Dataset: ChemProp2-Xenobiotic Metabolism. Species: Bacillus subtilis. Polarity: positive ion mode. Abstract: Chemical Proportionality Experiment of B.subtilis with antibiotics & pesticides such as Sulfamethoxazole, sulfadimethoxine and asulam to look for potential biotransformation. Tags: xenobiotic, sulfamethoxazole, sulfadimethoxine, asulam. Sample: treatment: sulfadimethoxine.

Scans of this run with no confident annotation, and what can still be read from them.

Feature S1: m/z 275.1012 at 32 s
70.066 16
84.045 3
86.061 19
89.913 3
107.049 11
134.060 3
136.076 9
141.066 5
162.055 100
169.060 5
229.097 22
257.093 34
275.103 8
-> Neutral losses: CH2O2 to 229.097. Small ions: 141.066 C6H9N2O2+, 136.076 C8H10NO+, 107.049 C7H7O+, 86.061 C4H8NO+.

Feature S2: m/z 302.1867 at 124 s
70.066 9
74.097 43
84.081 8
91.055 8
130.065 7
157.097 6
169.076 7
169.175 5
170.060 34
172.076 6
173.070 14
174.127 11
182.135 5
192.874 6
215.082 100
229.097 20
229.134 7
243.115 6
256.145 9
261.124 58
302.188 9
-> Small ions: 172.076 C11H10NO+, 157.097 C7H13N2O2+, 91.055 C7H7+, 84.081 C5H10N+, 74.097 C4H12N+, 70.066 C4H8N+.

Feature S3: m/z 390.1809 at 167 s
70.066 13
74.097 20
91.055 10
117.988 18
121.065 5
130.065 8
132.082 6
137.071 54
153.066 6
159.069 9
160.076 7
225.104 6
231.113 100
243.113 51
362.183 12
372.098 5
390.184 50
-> Formula candidates: C23H24N3O3+ (score 0.20, explains 71%). Small ions: 160.076 C10H10NO+, 153.066 C7H9N2O2+, 137.071 C7H9N2O+, 132.082 C9H10N+, 121.065 C8H9O+, 74.097 C4H12N+, 70.066 C4H8N+.
